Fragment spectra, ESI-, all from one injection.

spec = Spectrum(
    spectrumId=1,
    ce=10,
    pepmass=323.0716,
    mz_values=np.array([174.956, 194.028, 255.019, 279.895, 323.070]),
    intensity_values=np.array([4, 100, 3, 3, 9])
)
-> Tentative composition C14H15N2O5S-. (p = 0.67).
Fragment ions: 323.070 C14H15N2O5S- precursor | 194.028 C9H8NO2S-

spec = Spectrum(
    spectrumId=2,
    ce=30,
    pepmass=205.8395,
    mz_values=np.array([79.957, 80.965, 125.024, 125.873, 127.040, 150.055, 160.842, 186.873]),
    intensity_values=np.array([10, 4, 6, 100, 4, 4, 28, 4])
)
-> Likely inorganic or metal-containing ion. (p = 0.80).

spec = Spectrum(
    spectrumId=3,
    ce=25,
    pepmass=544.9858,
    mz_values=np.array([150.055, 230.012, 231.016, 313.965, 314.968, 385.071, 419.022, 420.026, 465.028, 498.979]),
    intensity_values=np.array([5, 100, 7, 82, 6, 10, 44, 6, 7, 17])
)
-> Likely inorganic or metal-containing ion. A better scan would help confirm this. (p = 0.76).

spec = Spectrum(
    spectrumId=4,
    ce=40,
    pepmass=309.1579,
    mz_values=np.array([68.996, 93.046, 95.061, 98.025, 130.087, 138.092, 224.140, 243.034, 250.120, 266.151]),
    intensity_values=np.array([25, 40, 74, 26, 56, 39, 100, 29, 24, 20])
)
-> Ion C14H21N4O4-, likely [M-H]- of C14H22N4O4; structure open. (p = 0.83).
Fragment ions: 266.151 C13H20N3O3- | 250.120 C12H16N3O3- | 224.140 C11H18N3O2- | 138.092 C8H12NO- | 130.087 C6H12NO2- | 98.025 C4H4NO2- | 95.061 C5H7N2- | 93.046 C5H5N2-

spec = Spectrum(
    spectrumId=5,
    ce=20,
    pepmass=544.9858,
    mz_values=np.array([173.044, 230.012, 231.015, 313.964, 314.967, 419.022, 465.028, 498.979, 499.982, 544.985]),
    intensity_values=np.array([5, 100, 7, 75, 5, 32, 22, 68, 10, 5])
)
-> Likely inorganic or metal-containing ion. A better scan would help confirm this. (p = 0.78).

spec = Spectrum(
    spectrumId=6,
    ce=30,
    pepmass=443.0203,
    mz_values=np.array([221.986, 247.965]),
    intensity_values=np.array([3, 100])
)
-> Likely inorganic or metal-containing ion. (p = 0.80).

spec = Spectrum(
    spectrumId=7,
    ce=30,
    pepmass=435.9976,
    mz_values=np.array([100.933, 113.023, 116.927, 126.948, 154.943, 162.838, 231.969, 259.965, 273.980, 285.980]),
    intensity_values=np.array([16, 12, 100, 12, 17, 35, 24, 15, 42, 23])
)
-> Likely inorganic or metal-containing ion. (p = 0.80).

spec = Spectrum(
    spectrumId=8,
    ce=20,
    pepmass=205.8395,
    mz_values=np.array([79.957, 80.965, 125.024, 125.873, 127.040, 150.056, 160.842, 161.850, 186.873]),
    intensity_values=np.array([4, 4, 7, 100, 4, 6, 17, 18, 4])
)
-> Likely inorganic or metal-containing ion. (p = 0.80).

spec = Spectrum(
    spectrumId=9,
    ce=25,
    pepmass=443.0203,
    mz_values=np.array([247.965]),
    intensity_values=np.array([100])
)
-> Likely inorganic or metal-containing ion. A better scan would help confirm this. (p = 0.78).

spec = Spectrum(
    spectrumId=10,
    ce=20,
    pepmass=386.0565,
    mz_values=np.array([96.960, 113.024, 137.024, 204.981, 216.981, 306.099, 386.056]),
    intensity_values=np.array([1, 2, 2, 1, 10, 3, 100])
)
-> Neutral losses: SO3 to 306.099. Ranked ion formulas (unconfirmed): C15H16NO9S- (100% of fragment height). The first would be C15H17NO9S as [M-H]-. If C15H16NO9S-: main product ions: 306.099 C15H16NO6-, 216.981 C7H5O6S-, 204.981 C6H5O6S-, 137.024 C7H5O3-, 113.024 C5H5O3-, 96.960 HO4S-.

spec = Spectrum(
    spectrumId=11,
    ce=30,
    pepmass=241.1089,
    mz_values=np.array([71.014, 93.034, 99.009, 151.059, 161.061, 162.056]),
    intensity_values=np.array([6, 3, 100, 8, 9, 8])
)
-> Ion C12H17O5-, likely [M-H]- of C12H18O5; structure open. (p = 0.88).
Fragment ions: 161.061 C10H9O2- | 99.009 C4H3O3- | 71.014 C3H3O2-

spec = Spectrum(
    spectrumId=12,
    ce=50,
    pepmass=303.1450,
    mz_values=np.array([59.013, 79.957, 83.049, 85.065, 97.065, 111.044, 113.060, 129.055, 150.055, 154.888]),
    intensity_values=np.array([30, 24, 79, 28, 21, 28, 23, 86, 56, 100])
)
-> Tentative composition C14H23O7-. (p = 0.77).
Fragment ions: 129.055 C6H9O3- | 113.060 C6H9O2- | 111.044 C6H7O2- | 97.065 C6H9O- | 85.065 C5H9O- | 83.049 C5H7O- | 59.013 C2H3O2-

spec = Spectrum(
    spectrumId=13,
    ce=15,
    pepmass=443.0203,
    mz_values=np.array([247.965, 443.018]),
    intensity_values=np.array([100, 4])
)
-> Likely inorganic or metal-containing ion. A better scan would help confirm this. (p = 0.78).

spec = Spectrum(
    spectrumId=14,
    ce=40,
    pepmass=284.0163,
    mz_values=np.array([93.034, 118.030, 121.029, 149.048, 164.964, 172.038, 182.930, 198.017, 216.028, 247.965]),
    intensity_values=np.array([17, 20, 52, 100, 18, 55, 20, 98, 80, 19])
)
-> Unassigned.

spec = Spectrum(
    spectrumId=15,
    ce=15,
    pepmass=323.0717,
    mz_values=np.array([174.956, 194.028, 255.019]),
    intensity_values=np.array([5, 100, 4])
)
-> Tentative composition C14H15N2O5S-. (p = 0.67).
Fragment ions: 194.028 C9H8NO2S-

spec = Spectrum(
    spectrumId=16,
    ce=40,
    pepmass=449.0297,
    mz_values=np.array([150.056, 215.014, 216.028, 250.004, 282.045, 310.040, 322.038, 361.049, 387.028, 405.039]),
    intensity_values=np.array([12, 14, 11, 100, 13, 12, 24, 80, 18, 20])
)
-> Neutral losses: CO2 to 405.039. Ranked ion formulas (unconfirmed): C18H13N2O10S- (100% of fragment height).

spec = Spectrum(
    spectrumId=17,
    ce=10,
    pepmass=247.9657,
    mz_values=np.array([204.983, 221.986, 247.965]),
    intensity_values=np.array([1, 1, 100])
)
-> Likely inorganic or metal-containing ion. A better scan would help confirm this. (p = 0.78).

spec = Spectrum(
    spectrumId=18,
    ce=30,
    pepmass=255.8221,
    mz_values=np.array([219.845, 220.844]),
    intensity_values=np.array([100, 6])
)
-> Likely inorganic or metal-containing ion. A better scan would help confirm this. (p = 0.77).

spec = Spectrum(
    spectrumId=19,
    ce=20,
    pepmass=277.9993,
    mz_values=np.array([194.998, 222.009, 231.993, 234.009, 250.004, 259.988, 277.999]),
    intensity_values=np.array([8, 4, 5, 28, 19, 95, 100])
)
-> Neutral losses: H2O to 259.988, CO to 250.004, CO2 to 234.009. Ranked ion formulas (unconfirmed): C8H8NO8S- (94% of fragment height); C10H10Cl2NO4- (94% of fragment height).

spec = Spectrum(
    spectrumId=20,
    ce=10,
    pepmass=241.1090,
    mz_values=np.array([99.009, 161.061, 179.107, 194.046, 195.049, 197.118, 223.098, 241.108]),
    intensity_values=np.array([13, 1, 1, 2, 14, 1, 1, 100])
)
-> Ion C12H17O5-, likely [M-H]- of C12H18O5; structure open.

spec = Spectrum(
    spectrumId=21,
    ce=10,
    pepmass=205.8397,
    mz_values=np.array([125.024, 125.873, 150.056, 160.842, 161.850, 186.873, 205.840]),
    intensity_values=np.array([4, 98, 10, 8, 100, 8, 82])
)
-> Likely inorganic or metal-containing ion. (p = 0.80).

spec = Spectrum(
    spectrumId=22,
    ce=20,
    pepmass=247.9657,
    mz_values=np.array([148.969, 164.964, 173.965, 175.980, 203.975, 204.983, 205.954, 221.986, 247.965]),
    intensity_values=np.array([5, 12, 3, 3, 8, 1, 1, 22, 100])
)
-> Likely inorganic or metal-containing ion. (p = 0.80).

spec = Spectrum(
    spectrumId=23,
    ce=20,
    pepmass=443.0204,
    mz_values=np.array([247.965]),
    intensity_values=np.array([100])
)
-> Likely inorganic or metal-containing ion. A better scan would help confirm this. (p = 0.78).

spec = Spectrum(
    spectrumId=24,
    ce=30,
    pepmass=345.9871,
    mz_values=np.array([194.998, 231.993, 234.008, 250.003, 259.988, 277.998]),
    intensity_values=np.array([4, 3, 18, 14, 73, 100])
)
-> Ranked ion formulas (unconfirmed): C11H8NO10S- (97% of fragment height).

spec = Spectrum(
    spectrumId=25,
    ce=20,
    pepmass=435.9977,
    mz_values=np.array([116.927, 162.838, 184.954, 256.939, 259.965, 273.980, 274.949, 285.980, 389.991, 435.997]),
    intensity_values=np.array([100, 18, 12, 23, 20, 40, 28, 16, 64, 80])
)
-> Likely inorganic or metal-containing ion. A better scan would help confirm this. (p = 0.78).

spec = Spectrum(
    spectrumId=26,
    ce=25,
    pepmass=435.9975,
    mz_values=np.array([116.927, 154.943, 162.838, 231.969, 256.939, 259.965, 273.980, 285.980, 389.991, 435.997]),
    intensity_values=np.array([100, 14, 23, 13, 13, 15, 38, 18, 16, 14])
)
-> Likely inorganic or metal-containing ion. (p = 0.80).

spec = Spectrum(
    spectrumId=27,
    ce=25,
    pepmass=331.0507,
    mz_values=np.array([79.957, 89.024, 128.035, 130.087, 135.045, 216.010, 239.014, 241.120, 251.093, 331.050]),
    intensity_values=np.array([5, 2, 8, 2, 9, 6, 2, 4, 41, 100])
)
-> Ion C13H15O8S-, likely [M-H]- of C13H16O8S; structure open. A better scan would help confirm this. (p = 0.83).
Fragment ions: 331.050 C13H15O8S- precursor | 251.093 C13H15O5- | 216.010 C8H8O5S-• | 135.045 C8H7O2- | 89.024 C3H5O3-

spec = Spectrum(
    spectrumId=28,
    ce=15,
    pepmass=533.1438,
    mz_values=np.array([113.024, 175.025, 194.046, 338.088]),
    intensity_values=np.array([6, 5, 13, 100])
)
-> Small ions: 113.024 C5H5O3-. Ranked ion formulas (unconfirmed): C16H31N4O12P2- (100% of fragment height); C24H25N2O12- (93% of fragment height).

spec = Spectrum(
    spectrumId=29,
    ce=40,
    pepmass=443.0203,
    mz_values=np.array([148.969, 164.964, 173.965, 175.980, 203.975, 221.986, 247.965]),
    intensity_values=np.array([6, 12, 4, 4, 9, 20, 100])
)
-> Likely inorganic or metal-containing ion. (p = 0.80).

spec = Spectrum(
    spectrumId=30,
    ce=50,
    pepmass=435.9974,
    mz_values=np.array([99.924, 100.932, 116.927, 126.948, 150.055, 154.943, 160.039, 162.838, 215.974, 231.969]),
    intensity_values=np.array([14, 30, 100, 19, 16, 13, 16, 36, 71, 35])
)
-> Likely inorganic or metal-containing ion. A better scan would help confirm this. (p = 0.78).

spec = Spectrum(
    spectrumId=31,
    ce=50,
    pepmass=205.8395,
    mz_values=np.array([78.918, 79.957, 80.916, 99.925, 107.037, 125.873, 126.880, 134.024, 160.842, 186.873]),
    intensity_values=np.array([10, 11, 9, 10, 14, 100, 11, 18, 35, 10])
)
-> Likely inorganic or metal-containing ion. A better scan would help confirm this. (p = 0.76).

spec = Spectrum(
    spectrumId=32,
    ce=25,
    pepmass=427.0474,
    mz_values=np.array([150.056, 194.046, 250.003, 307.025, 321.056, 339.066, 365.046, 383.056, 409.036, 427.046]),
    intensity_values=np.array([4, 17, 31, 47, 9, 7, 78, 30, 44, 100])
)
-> Neutral losses: H2O to 409.036, CO2 to 383.056. Ranked ion formulas (unconfirmed): C16H15N2O10S- (98% of fragment height); C18H17Cl2N2O6- (98% of fragment height).

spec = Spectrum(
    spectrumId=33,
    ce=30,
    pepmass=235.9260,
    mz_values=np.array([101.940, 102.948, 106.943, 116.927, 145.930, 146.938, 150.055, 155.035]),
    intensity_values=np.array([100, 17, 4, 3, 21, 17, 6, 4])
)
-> Likely inorganic or metal-containing ion. (p = 0.80).

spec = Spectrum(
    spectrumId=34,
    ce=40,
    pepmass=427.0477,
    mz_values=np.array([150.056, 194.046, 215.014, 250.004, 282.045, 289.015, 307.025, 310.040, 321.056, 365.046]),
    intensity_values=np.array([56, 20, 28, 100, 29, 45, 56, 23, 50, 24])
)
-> Ranked ion formulas (unconfirmed): C12H15N2O15- (97% of fragment height).

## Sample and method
Organism listed for the study: Homo sapiens
Title: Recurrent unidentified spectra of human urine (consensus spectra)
